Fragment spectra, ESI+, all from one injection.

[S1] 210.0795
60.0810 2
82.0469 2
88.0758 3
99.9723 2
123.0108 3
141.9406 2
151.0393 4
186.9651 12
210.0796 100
The ion is C7H16NO4S+. Retention 0.3 min.

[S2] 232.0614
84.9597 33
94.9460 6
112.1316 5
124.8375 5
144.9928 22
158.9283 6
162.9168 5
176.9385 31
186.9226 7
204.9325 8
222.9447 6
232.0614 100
Likely 3[N-Morpholino]propane sulfonic acid, O=S(=O)(O)CCCN1CCOCC1 or a close isomer (C7H15NO4S, [M+Na]+). Retention 0.3 min.

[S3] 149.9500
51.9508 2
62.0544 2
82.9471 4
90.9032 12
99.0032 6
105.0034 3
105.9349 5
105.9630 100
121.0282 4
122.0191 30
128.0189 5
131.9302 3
Likely inorganic or metal-containing ion. Retention 0.3 min.

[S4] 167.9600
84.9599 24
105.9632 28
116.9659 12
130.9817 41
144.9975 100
Likely inorganic or metal-containing ion. Retention 0.3 min.

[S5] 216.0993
69.9090 3
99.8975 2
157.0260 100 C8H6NaO2+ (loss of C3H9N)
216.0994 16 C11H15NNaO2+ (precursor)
Best ion formula, uncertain: C11H15NNaO2+. Retention 2.4 min.

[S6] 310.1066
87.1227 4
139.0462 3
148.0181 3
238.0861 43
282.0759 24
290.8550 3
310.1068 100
Neutral losses: C2H4 to 282.0759. Formula candidates: C18H16NO4+ (score 0.49, explains 71%); C10H20N3O6S+ (score 0.08, explains 71%). Retention 2.5 min.

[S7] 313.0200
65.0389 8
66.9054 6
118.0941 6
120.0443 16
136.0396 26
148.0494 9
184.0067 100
Formula candidates: C16H10ClN2OS+ (score 0.43, explains 73%). Retention 2.9 min.

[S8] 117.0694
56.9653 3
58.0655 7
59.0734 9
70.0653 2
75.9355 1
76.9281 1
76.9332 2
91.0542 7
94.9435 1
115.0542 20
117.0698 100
No annotation. Retention 4.3 min.

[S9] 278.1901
55.9647 3
69.9700 3
80.9481 48
84.0807 8 C5H10N+
91.0543 41 C7H7+
95.9209 4
105.0700 33 C8H9+
117.0696 31 C9H9+
143.1582 4
155.0855 5 C12H11+
191.0850 9 C15H11+ (loss of C5H13N)
205.1017 6 C16H13+ (loss of C4H11N)
218.1086 6 C17H14+•
221.7819 4
233.1322 41 C18H17+ (loss of C2H7N)
278.1900 100 C20H24N+ (precursor)
The ion is C20H24N+. Retention 4.8 min.

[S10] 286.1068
78.0725 4
80.9543 4
93.0883 4
212.1075 6 C14H14NO+ (loss of C2H2O3)
240.9105 28
258.9195 6
268.0963 100 C16H14NO3+ (loss of H2O)
286.1070 98 C16H16NO4+ (precursor)
[M+H]+ of C16H15NO4; best candidate, uncertain: Coumarin 343, O=C(O)c1cc2cc3c4c(c2oc1=O)CCCN4CCC3. Likely class: Coumarins and derivatives. Retention 4.9 min.
Chance of each structure for C16H15NO4 [M+H]+: Coumarin 343, O=C(O)c1cc2cc3c4c(c2oc1=O)CCCN4CCC3 (0.51); something else (0.49)

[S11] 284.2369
58.0539 5
58.0655 6 C3H8N+
63.9438 5
117.0698 33 C9H9+
143.0858 11 C11H11+
205.9906 6
207.7968 7
260.9330 9
284.2373 100 C20H30N+ (precursor)
Best ion formula, uncertain: C20H30N+. Retention 5.0 min.
Chance of each structure: CN(C)CCC=C1c2ccccc2CCC2CCCCC12 as [M+H]+ (0.19); CN(C)CCCC1(O)c2ccccc2CCC2CCCCC21 as [M+H-H2O]+ (0.05); something else (0.76)

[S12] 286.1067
78.0072 2
222.9003 4
240.9102 13
257.9118 3
268.0965 100 C16H14NO3+ (loss of H2O)
269.1007 3
286.1070 70 C16H16NO4+ (precursor)
[M+H]+ of C16H15NO4, probably Coumarin 343, O=C(O)c1cc2cc3c4c(c2oc1=O)CCCN4CCC3. Retention 5.4 min.
Chance of each structure for C16H15NO4 [M+H]+: Coumarin 343, O=C(O)c1cc2cc3c4c(c2oc1=O)CCCN4CCC3 (0.76); something else (0.24)

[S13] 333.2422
79.9740 4
80.9480 4
135.0030 6
147.1167 19 C11H15+
158.0396 4
255.2106 22 C19H27+ (loss of C2H6O3)
257.7435 5
273.2209 100 C19H29O+ (loss of C2H4O2)
274.2236 4
333.2419 8 C21H33O3+ (precursor)
C21H33O3+; most likely C21H32O3 as [M+H]+. No structure assigned. Retention 6.3 min.
Chance of each structure for C21H32O3 [M+H]+: Epiandrosterone acetate, CC(=O)OC1CCC2(C)C(CCC3C4CCC(=O)C4(C)CCC32)C1 (0.12); Dihydrotestosterone acetate, CC(=O)OC1CCC2C3CCC4CC(=O)CCC4(C)C3CCC12C (0.10); CC(=O)OC1CC2(C)C(CCC3C4CCCC4(C)CCC32)CC1=O (0.03); CC(=O)OC1CCC2C3CCC4CCC(=O)CC4(C)C3CCC12C (0.03); something else (0.72)

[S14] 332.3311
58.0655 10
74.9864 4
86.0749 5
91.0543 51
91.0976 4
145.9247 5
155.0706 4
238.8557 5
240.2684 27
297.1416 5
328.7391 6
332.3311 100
Formula candidates: C23H42N+ (score 0.64, explains 47%). Under C23H42N+: main product ions: 240.2684 C16H34N+, 91.0543 C7H7+, 58.0655 C3H8N+. Retention 6.9 min.

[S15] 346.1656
55.0547 3
57.0704 5 C4H9+
67.0545 3
69.0704 4 C5H9+
81.0700 5 C6H9+
83.0859 9 C6H11+
95.0856 17 C7H11+
109.1012 30 C8H13+
110.9660 3
123.1171 22 C9H15+
137.1326 5 C10H17+
167.9936 100
208.0248 14 C9H6NO5+
266.0382 3
346.1658 70 C19H24NO5+ (precursor)
Best ion formula, uncertain: C19H24NO5+. The call may need more than this one scan. Retention 9.0 min.

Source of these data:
Acquired on: Q Exactive
Study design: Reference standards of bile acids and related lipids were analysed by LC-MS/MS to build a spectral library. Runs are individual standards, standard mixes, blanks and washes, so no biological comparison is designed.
Preparation in this study: Bile acid standards analysed by reverse-phase C18 UHPLC on a Thermo Q Exactive in positive electrospray mode with MS/MS; sulfadimethoxine internal standard.
Material: bile acid standard mix
Run type: standard
Method: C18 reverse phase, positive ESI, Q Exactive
Study: ONR Primary Bile acids
